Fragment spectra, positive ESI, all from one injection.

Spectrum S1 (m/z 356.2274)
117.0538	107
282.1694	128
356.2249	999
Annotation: Composition C15H34NO8+; not identified further. This scan alone may not settle the call. Observed at 202 s.

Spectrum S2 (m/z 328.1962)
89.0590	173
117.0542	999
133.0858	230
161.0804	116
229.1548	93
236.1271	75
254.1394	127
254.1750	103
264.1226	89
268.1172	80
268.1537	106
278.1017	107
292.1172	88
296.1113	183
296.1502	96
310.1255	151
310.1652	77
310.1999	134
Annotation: C13H30NO8+; most likely C13H26O8 as [M+NH4]+. No structure assigned. This scan alone may not settle the call. Observed at 204 s.
Annotated peaks: m/z 89.0590 C4H9O2+; m/z 117.0542 C5H9O3+; m/z 133.0858 C6H13O3+; m/z 161.0804 C7H13O4+

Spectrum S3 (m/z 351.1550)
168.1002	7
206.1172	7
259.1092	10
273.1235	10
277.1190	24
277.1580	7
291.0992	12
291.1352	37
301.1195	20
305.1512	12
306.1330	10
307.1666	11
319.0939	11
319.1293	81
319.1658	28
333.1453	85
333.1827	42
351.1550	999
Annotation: Likely metal adduct ion. Observed at 205 s.

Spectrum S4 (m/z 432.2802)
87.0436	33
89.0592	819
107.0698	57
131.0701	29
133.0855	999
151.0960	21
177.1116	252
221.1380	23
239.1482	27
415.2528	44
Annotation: Likely Nonaethylene glycol, OCCOCCOCCOCCOCCOCCOCCOCCOCCO (C18H38O10, [M+NH4]+). Class: Organooxygen compounds. Observed at 208 s.
Ranked candidates for C18H38O10 [M+NH4]+: Nonaethylene glycol, OCCOCCOCCOCCOCCOCCOCCOCCOCCO (88%); other (12%)
Annotated peaks: m/z 89.0592 C4H9O2+ (piece *CCOCCO); m/z 107.0698 C4H11O3+ (piece *OCCOCCO); m/z 133.0855 C6H13O3+ (piece *CCOCCOCCO); m/z 177.1116 C8H17O4+ (piece *CCOCCOCCOCCO); m/z 415.2528 C18H39O10+ (loss of NH3)

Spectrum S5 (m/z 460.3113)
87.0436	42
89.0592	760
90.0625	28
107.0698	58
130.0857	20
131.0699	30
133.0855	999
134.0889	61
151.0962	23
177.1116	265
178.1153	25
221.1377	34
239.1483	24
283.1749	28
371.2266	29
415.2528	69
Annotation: [M+NH4]+ of C20H42O10; best candidate, uncertain: PEG-10EO, CCOCCOCCOCCOCCOCCOCCOCCOCCOCCO. Class: Organooxygen compounds. Observed at 208 s.
Ranked candidates for C20H42O10 [M+NH4]+: PEG-10EO, CCOCCOCCOCCOCCOCCOCCOCCOCCOCCO (55%); other (45%)
Annotated peaks: m/z 87.0436 C4H7O2+; m/z 89.0592 C4H9O2+; m/z 107.0698 C4H11O3+; m/z 133.0855 C6H13O3+; m/z 177.1116 C8H17O4+; m/z 415.2528 C18H39O10+ (loss of C2H7N)

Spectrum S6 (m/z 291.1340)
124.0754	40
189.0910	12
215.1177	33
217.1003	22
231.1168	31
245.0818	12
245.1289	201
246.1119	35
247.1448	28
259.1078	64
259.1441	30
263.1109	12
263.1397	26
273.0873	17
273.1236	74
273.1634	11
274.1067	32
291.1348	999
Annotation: Neutral losses: H2O to 273.1236, CH4O to 259.1078, CH3NO to 246.1119, CH2O2 to 245.1289. By mass alone: 124.0754 C7H10NO+. Observed at 209 s.

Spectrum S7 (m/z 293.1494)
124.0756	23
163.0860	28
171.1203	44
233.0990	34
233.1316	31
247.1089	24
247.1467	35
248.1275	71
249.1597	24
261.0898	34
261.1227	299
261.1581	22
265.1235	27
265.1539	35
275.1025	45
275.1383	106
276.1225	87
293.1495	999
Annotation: C15H21N2O4+; most likely C15H20N2O4 as [M+H]+. No structure assigned. Observed at 213 s.
Ranked candidates for C15H20N2O4 [M+H]+: Bripiodionen, CC(C)C1OC(=C2C(=O)C(CC(N)=O)N=C2O)C=CC1C (12%); Epiderstatin, CC1CC(C)C(O)=NC1=CC(=O)CC1CC(=O)N=C(O)C1 (9%); other (79%)
Annotated peaks: m/z 124.0756 C7H10NO+; m/z 163.0860 C9H11N2O+; m/z 248.1275 C14H18NO3+ (loss of CH3NO); m/z 249.1597 C14H21N2O2+ (loss of CO2); m/z 261.1227 C14H17N2O3+ (loss of CH4O); m/z 265.1539 C14H21N2O3+ (loss of CO); m/z 275.1383 C15H19N2O3+ (loss of H2O); m/z 276.1225 C15H18NO4+ (loss of NH3); m/z 293.1495 precursor

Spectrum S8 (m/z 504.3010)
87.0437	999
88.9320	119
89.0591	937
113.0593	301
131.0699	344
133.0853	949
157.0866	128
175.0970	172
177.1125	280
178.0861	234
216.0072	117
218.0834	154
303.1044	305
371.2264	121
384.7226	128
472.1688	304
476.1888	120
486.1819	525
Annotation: Composition C21H46NO12+; not identified further. This scan alone may not settle the call. Observed at 215 s.
Annotated peaks: m/z 87.0437 C4H7O2+; m/z 89.0591 C4H9O2+; m/z 113.0593 C6H9O2+; m/z 131.0699 C6H11O3+; m/z 133.0853 C6H13O3+; m/z 178.0861 C10H12NO2+; m/z 371.2264 C16H35O9+

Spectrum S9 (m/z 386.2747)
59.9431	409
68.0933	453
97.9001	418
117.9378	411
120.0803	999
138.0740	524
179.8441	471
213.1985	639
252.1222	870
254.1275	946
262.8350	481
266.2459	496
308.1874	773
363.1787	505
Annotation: Composition C17H40NO8+; not identified further. This scan alone may not settle the call. Observed at 216 s.

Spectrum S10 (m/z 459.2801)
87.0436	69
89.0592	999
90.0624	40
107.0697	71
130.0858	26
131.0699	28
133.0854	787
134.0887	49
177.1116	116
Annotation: [M+H]+ of C20H42O11; best candidate, uncertain: decaethylene glycol, OCCOCCOCCOCCOCCOCCOCCOCCOCCOCCO. Class: Organooxygen compounds. Observed at 221 s.
Ranked candidates for C20H42O11 [M+H]+: decaethylene glycol, OCCOCCOCCOCCOCCOCCOCCOCCOCCOCCO (70%); other (30%)
Annotated peaks: m/z 87.0436 C4H7O2+; m/z 89.0592 C4H9O2+; m/z 107.0697 C4H11O3+; m/z 133.0854 C6H13O3+; m/z 177.1116 C8H17O4+

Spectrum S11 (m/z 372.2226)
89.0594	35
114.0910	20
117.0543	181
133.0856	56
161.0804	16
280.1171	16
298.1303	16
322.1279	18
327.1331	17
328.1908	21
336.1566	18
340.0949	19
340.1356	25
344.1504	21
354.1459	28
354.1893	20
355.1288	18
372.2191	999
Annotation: By mass alone: 161.0804 C7H13O4+, 133.0856 C6H13O3+, 117.0543 C5H9O3+, 114.0910 C6H12NO+, 89.0594 C4H9O2+. Possible markers: 133.0856 (polyethylene glycol unit), 89.0594 (polyethylene glycol unit). Candidate ion formulas, none certain: C15H34NO9+ (score 0.19, explains 39%). Observed at 222 s.

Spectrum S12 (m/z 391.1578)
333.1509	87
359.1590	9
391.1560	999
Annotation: Best ion formula, uncertain: C15H28NaO10+. Observed at 225 s.
Annotated peaks: m/z 333.1509 C13H26NaO8+ (loss of C2H2O2); m/z 391.1560 precursor

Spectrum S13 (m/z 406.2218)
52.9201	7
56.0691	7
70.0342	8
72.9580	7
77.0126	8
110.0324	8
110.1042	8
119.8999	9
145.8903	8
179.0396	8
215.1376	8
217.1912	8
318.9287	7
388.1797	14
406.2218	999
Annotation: Best ion formula, uncertain: C22H32NO6+. This scan alone may not settle the call. Observed at 226 s.

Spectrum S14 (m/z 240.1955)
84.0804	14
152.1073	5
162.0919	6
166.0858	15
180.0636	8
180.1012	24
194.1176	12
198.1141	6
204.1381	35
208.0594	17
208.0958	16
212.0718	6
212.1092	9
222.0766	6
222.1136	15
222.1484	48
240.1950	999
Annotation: Best ion formula, uncertain: C14H26NO2+. This spectrum alone may not be enough to confirm it. Observed at 227 s.

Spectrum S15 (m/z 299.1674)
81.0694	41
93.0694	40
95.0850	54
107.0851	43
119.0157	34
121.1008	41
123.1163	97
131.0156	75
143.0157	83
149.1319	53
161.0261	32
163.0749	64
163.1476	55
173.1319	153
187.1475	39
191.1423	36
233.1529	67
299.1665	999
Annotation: Best ion formula, uncertain: C16H27O3S+. Observed at 229 s.
Annotated peaks: m/z 81.0694 C6H9+; m/z 93.0694 C7H9+; m/z 95.0850 C7H11+; m/z 107.0851 C8H11+; m/z 119.0157 C4H7O2S+; m/z 121.1008 C9H13+; m/z 123.1163 C9H15+; m/z 131.0156 C5H7O2S+; m/z 143.0157 C6H7O2S+; m/z 149.1319 C11H17+; m/z 161.0261 C6H9O3S+; m/z 163.0749 C10H11O2+; m/z 163.1476 C12H19+; m/z 173.1319 C13H17+; m/z 187.1475 C14H19+; m/z 191.1423 C13H19O+; m/z 233.1529 C15H21O2+ (loss of CH6OS); m/z 299.1665 precursor

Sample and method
Source given for the study: environmental samples
Mass spectrometer: LTQ Orbitrap Elite
Material: seawater or river water
Latitude and longitude as deposited: 32.54 N, 117.13 W
Setting: surf zone
Extract: PPL solid-phase extraction
Method: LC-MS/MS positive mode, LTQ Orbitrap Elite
Site: Border Field
Project: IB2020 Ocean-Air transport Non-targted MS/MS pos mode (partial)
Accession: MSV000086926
